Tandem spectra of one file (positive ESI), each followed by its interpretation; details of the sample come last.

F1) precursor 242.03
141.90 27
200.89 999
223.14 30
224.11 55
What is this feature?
Reads as inorganic or metal-containing ion. Confidence 0.65. Eluted at 6.6 min. CE 35.

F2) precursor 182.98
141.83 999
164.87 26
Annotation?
Reads as inorganic or metal-containing ion. Confidence 0.65. Eluted at 7.0 min. CE 35.

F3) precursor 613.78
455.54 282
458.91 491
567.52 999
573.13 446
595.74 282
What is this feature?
Reads as inorganic or metal-containing ion. Confidence 0.65. Eluted at 7.0 min. CE 35.

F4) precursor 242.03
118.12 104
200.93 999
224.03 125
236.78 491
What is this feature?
Reads as inorganic or metal-containing ion. Confidence 0.65. Eluted at 7.8 min. CE 35.

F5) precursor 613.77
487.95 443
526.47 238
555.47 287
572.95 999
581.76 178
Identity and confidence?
Reads as inorganic or metal-containing ion. Confidence 0.65. Eluted at 7.9 min. CE 35.

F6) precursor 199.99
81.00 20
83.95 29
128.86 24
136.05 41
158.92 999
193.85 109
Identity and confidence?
Reads as inorganic or metal-containing ion. Confidence 0.65. Eluted at 8.1 min. CE 35.

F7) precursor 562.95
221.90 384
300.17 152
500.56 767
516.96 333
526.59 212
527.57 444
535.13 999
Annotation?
Reads as inorganic or metal-containing ion. Confidence 0.65. Eluted at 8.6 min. CE 35.

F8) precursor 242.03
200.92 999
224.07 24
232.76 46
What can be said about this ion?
Reads as inorganic or metal-containing ion. Confidence 0.65. Eluted at 8.7 min. CE 35.

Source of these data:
Listed for the study as a whole: food metagenome, blank sample
Mass spectrometer: LTQ-FT (Thermo Fisher Scientific)
Sample: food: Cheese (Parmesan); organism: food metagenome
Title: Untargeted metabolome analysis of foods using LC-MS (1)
